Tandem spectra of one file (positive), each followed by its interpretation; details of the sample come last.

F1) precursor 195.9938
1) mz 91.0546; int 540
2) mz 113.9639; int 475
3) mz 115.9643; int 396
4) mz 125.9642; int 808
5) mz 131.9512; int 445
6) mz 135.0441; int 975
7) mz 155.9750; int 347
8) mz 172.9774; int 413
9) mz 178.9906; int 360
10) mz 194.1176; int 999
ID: Reads as inorganic or metal-containing ion. Confidence 0.80. Retention 3.1 min.

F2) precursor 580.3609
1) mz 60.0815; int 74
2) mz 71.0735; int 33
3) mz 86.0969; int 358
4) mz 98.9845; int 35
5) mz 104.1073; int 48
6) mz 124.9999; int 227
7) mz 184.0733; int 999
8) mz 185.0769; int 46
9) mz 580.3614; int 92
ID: Ion C28H55NO9P+, likely [M+H]+ of C28H54NO9P; structure open. Class: Glycerophospholipids. Confidence 0.80. Retention 2.8 min.
Annotated peaks: 60.0815 C3H10N+; 86.0969 C5H12N+; 104.1073 C5H14NO+; 124.9999 C2H6O4P+; 184.0733 C5H15NO4P+; 580.3614 precursor

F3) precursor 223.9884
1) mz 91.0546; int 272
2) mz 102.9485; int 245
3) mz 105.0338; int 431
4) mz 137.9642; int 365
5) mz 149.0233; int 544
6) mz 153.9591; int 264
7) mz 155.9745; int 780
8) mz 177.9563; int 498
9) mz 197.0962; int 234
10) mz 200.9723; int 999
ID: Reads as inorganic or metal-containing ion. This scan alone may not settle the call. Confidence 0.78. Retention 2.8 min.

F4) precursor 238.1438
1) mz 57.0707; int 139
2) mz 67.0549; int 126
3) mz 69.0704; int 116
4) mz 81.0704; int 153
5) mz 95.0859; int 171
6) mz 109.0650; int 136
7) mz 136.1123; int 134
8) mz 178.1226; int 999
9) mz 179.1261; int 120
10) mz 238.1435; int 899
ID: Ion C13H20NO3+, likely [M+H]+ of C13H19NO3; structure open. Confidence 0.73. Retention 3.1 min.
Annotated peaks: 57.0707 C4H9+; 67.0549 C5H7+; 69.0704 C5H9+; 81.0704 C6H9+; 95.0859 C7H11+; 109.0650 C7H9O+; 136.1123 C9H14N+; 178.1226 C11H16NO+ (loss of C2H4O2); 238.1435 precursor

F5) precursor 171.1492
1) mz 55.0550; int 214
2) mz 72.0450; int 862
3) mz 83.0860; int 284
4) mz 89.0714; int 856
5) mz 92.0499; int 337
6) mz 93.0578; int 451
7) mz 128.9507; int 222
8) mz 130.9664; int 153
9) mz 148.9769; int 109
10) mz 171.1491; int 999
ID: Ion C9H19N2O+, likely [M+H]+ of C9H18N2O; structure open. Confidence 0.76. Retention 2.9 min.
Annotated peaks: 55.0550 C4H7+; 72.0450 C3H6NO+ (loss of C6H13N); 83.0860 C6H11+ (loss of C3H8N2O); 89.0714 C3H9N2O+ (loss of C6H10); 92.0499 C6H6N+ (loss of C3H13NO); 93.0578 C6H7N+•; 171.1491 precursor

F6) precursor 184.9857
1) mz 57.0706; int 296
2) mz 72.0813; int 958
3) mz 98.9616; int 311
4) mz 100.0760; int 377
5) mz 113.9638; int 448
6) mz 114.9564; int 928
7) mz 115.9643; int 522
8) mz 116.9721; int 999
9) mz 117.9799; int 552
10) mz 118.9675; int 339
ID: Reads as inorganic or metal-containing ion. Confidence 0.80. Retention 3.0 min.

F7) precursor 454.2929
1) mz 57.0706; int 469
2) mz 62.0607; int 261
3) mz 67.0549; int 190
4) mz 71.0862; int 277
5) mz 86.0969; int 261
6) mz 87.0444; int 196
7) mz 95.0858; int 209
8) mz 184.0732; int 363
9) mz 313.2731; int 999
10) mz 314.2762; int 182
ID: Composition C21H45NO7P+; not identified further. Class: Glycerophospholipids. Confidence 1.00. Retention 3.0 min.
Annotated peaks: 57.0706 C4H9+; 62.0607 C2H8NO+; 67.0549 C5H7+; 71.0862 C5H11+; 86.0969 C5H12N+; 87.0444 C4H7O2+; 95.0858 C7H11+; 184.0732 C5H15NO4P+

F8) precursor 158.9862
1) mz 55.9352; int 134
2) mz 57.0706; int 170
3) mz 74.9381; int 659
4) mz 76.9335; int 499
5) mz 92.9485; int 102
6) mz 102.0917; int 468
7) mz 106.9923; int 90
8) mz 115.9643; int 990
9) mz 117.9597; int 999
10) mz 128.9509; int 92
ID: Reads as inorganic or metal-containing ion. Confidence 0.80. Retention 2.7 min.

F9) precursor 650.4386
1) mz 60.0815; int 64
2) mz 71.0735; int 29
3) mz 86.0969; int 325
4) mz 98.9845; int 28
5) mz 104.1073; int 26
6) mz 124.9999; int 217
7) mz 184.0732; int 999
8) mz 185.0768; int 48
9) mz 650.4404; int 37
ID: Probably PC 25:1;O, C33H65NO9P, as [M]+. Confidence 0.70. Retention 3.0 min.
Annotated peaks: 60.0815 C3H10N+; 86.0969 C5H12N+; 124.9999 C2H6O4P+; 184.0732 C5H15NO4P+; 650.4404 precursor

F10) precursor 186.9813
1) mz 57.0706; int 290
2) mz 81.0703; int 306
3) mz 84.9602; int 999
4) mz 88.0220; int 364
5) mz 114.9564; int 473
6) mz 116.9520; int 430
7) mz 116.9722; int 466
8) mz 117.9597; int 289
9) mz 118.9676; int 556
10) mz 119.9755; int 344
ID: Reads as inorganic or metal-containing ion. Confidence 0.80. Retention 2.5 min.

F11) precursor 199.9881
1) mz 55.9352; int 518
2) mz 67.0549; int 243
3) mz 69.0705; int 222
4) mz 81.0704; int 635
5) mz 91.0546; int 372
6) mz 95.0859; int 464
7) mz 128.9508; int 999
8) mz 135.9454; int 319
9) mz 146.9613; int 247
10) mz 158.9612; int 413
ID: Reads as iron adduct ion (FeC5H8N2O3+). Confidence 0.97. Retention 2.5 min.

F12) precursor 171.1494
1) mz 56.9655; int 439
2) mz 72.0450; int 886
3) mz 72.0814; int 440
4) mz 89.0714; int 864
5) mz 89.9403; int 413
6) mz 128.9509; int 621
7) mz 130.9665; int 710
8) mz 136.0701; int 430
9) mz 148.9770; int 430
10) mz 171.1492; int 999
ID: Composition C9H19N2O+; not identified further. This scan alone may not settle the call. Retention 2.5 min.

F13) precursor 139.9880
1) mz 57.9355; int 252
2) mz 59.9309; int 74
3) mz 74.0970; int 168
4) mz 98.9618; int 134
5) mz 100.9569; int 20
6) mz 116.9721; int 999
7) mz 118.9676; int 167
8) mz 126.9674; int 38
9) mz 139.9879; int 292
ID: Reads as inorganic or metal-containing ion. Confidence 0.80. Retention 3.1 min.

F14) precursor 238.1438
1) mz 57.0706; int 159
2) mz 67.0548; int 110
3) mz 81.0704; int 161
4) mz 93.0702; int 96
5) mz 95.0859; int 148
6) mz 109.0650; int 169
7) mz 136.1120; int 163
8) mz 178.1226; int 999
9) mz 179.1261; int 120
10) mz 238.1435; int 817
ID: Best ion formula, uncertain: C13H20NO3+. Confidence 0.68. Retention 2.8 min.
Annotated peaks: 57.0706 C4H9+; 67.0548 C5H7+; 81.0704 C6H9+; 93.0702 C7H9+; 95.0859 C7H11+; 109.0650 C7H9O+; 136.1120 C9H14N+; 178.1226 C11H16NO+ (loss of C2H4O2); 238.1435 precursor

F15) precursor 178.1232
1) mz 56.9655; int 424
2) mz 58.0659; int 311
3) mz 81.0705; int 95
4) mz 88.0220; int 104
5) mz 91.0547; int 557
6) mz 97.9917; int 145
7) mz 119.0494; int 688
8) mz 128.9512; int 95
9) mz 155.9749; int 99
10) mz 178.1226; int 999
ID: Best ion formula, uncertain: C11H16NO+. This scan alone may not settle the call. Confidence 0.82. Retention 2.5 min.
Annotated peaks: 58.0659 C3H8N+; 81.0705 C6H9+ (loss of C5H7NO); 91.0547 C7H7+ (loss of C4H9NO); 119.0494 C8H7O+ (loss of C3H9N); 178.1226 precursor

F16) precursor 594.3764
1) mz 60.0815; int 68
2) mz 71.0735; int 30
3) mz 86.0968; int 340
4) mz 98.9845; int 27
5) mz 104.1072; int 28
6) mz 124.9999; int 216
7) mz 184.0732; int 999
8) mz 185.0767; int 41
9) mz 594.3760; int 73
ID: Probably PC 21:1;O, C29H57NO9P, as [M]+. Confidence 0.85. Retention 2.9 min.
Annotated peaks: 60.0815 C3H10N+; 86.0968 C5H12N+; 124.9999 C2H6O4P+; 184.0732 C5H15NO4P+; 594.3760 precursor

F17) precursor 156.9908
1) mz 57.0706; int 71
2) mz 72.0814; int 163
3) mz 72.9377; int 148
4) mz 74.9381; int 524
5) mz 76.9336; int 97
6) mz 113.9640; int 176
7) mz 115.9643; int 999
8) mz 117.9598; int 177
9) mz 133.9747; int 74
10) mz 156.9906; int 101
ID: Reads as inorganic or metal-containing ion. This scan alone may not settle the call. Confidence 0.78. Retention 3.1 min.

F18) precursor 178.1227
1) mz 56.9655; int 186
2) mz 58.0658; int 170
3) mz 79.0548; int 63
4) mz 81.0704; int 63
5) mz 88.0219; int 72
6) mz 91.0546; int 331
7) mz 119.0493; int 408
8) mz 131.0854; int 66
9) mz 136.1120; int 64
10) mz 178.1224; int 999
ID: Ion C11H16NO+, likely [M+H]+ of C11H15NO; structure open. Confidence 0.84. Retention 2.7 min.
Annotated peaks: 58.0658 C3H8N+; 79.0548 C6H7+ (loss of C5H9NO); 81.0704 C6H9+ (loss of C5H7NO); 91.0546 C7H7+ (loss of C4H9NO); 119.0493 C8H7O+ (loss of C3H9N); 131.0854 C10H11+ (loss of CH5NO); 136.1120 C9H14N+ (loss of C2H2O); 178.1224 precursor

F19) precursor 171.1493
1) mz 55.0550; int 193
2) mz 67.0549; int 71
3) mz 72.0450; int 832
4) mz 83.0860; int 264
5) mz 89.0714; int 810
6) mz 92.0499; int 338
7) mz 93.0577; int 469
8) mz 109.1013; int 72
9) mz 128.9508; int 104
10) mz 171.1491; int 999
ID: Ion C9H19N2O+, likely [M+H]+ of C9H18N2O; structure open. Confidence 0.87. Retention 3.0 min.
Candidates for C9H18N2O [M+H]+, with the chance of each: 3-Cyclohexyl-1,1-dimethylurea, CN(C)C(=O)NC1CCCCC1 (35%); not listed (65%)
Annotated peaks: 55.0550 C4H7+; 67.0549 C5H7+; 72.0450 C3H6NO+ (loss of C6H13N); 83.0860 C6H11+ (loss of C3H8N2O); 89.0714 C3H9N2O+ (loss of C6H10); 92.0499 C6H6N+ (loss of C3H13NO); 93.0577 C6H7N+•; 109.1013 C8H13+ (loss of CH6N2O); 171.1491 precursor

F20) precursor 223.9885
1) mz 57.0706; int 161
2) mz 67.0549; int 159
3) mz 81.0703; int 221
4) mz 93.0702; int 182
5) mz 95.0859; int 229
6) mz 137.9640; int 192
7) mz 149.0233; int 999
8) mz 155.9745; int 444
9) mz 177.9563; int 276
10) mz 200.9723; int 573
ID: Reads as iron adduct ion (FeC8H7N3Na+). This scan alone may not settle the call. Confidence 0.92. Retention 2.6 min.

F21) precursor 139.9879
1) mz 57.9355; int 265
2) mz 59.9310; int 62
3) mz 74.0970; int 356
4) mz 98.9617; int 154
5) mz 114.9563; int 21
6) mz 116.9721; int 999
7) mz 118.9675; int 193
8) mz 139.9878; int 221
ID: Reads as inorganic or metal-containing ion. Confidence 0.80. Retention 2.9 min.

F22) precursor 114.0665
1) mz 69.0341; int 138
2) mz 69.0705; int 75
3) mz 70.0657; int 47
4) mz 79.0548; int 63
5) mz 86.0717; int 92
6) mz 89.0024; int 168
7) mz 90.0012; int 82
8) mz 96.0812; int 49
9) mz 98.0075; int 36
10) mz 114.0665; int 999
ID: Ion C4H8N3O+, likely [M+H]+ of C4H7N3O; structure open. Retention 3.1 min.

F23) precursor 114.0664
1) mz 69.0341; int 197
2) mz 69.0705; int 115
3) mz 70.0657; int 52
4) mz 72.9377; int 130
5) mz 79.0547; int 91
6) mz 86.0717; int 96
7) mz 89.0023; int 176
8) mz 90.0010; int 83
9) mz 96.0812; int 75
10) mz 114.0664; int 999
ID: Ion C4H8N3O+, likely [M+H]+ of C4H7N3O; structure open. Retention 2.7 min.

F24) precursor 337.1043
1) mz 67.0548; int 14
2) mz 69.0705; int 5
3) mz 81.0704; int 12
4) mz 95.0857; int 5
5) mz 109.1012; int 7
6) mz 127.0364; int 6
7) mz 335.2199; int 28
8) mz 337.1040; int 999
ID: Best ion formula, uncertain: C18H18NaO5+. Confidence 0.71. Retention 2.8 min.
Annotated peaks: 67.0548 C5H7+; 69.0705 C5H9+; 81.0704 C6H9+; 95.0857 C7H11+; 109.1012 C8H13+; 127.0364 C4H8NaO3+; 337.1040 precursor

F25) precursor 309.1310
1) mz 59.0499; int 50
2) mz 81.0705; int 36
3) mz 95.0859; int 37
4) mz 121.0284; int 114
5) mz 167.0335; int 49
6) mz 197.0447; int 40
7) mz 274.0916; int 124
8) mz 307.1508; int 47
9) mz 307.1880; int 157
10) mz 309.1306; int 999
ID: Ion C14H22NaO6+, likely [M+Na]+ of C14H22O6; structure open. Another ion of the same compound would help confirm this. Confidence 0.79. Retention 2.6 min.
Annotated peaks: 59.0499 C3H7O+; 81.0705 C6H9+; 95.0859 C7H11+; 121.0284 C7H5O2+; 167.0335 C8H7O4+; 197.0447 C9H9O5+; 309.1306 precursor

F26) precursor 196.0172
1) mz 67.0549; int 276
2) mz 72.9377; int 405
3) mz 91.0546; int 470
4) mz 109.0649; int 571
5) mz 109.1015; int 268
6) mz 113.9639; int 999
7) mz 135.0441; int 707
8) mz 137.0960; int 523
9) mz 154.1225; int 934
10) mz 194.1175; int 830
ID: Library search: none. No confident formula. By mass alone: 91.0546 C7H7+. Possible markers: 91.0546 (benzyl or tropylium). Retention 2.4 min.

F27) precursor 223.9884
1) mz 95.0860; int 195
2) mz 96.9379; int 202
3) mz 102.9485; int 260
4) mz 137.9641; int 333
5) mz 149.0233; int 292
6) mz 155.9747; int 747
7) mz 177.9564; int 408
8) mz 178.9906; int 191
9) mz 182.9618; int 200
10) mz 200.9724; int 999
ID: Reads as inorganic or metal-containing ion. Confidence 0.65. Retention 3.0 min.

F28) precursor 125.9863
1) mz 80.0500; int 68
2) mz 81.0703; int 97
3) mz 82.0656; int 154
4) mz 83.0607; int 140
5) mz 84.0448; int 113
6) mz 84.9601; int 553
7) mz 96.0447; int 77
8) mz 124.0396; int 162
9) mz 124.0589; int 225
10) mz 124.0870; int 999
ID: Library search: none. No confident formula. Retention 2.7 min.

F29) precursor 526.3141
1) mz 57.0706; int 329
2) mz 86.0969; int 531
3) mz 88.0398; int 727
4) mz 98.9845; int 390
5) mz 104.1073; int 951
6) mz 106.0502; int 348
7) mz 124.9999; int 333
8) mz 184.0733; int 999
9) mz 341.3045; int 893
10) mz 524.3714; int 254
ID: A weak lead: LPS 18:0, C24H48NO9P, [M+H]+. Confidence 0.90. Retention 3.1 min.
Annotated peaks: 57.0706 C4H9+; 86.0969 C5H12N+; 88.0398 C3H6NO2+; 98.9845 H4O4P+; 104.1073 C5H14NO+; 106.0502 C3H8NO3+; 124.9999 C2H6O4P+; 184.0733 C5H15NO4P+; 341.3045 C21H41O3+

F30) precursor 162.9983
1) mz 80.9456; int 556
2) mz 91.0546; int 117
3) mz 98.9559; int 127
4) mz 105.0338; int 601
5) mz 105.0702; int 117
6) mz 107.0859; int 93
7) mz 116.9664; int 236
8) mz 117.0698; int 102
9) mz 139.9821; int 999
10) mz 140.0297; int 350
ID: Reads as inorganic or metal-containing ion. This scan alone may not settle the call. Confidence 0.78. Retention 2.6 min.

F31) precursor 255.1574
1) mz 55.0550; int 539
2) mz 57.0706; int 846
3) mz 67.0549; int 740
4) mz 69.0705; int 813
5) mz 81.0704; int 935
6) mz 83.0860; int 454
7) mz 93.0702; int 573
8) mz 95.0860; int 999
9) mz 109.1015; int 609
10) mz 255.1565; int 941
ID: Ion C12H24NaO4+, likely [M+Na]+ of C12H24O4; structure open. Confidence 0.71. Retention 2.5 min.
Annotated peaks: 55.0550 C4H7+; 57.0706 C4H9+; 67.0549 C5H7+; 69.0705 C5H9+; 81.0704 C6H9+; 83.0860 C6H11+; 93.0702 C7H9+; 95.0860 C7H11+; 109.1015 C8H13+; 255.1565 precursor

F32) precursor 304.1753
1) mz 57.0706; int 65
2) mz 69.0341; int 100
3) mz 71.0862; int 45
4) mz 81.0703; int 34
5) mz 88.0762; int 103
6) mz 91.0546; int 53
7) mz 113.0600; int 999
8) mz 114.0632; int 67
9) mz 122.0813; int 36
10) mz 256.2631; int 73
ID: [M+NH4]+ of C14H22O6, probably C=C(C)C(=O)OCCOCCOCCOC(=O)C(=C)C. Class: Carboxylic acids and derivatives. Confidence 0.71. Retention 3.1 min.
Candidates for C14H22O6 [M+NH4]+, with the chance of each: C=C(C)C(=O)OCCOCCOCCOC(=O)C(=C)C (71%); not listed (29%)
Annotated peaks: 57.0706 C4H9+; 69.0341 C4H5O+ (*C(=O)C(=C)C); 71.0862 C5H11+; 91.0546 C7H7+; 113.0600 C6H9O2+ (*CCOC(=O)C(=C)C)

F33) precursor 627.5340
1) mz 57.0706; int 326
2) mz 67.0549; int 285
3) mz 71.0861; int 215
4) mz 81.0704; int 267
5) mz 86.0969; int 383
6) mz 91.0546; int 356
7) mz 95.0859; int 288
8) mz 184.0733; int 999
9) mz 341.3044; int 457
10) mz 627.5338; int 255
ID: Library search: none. No confident formula. By mass alone: 95.0859 C7H11+, 91.0546 C7H7+, 86.0969 C5H12N+, 81.0704 C6H9+, 71.0861 C5H11+, 67.0549 C5H7+, 57.0706 C4H9+. Possible markers: 91.0546 (benzyl or tropylium). Retention 3.0 min.

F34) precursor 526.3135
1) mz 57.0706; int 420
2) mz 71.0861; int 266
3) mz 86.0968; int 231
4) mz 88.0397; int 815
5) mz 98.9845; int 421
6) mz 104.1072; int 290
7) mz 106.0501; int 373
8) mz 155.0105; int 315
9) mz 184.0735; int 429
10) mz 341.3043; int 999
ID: Composition C24H49NO9P+; not identified further. Class: Glycerophospholipids. Confidence 1.00. Retention 2.7 min.
Annotated peaks: 57.0706 C4H9+; 71.0861 C5H11+; 86.0968 C5H12N+; 88.0397 C3H6NO2+; 98.9845 H4O4P+; 104.1072 C5H14NO+; 106.0501 C3H8NO3+; 155.0105 C3H8O5P+; 184.0735 C5H15NO4P+

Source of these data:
Source: Mus musculus
Mass spectrometer: Q Exactive
Latitude and longitude as deposited: 35.19 N, 97.44 W
Material: heart slices
Extract: methanol-water (1:1)
Method: C8 column, positive mode, Q Exactive
Dataset: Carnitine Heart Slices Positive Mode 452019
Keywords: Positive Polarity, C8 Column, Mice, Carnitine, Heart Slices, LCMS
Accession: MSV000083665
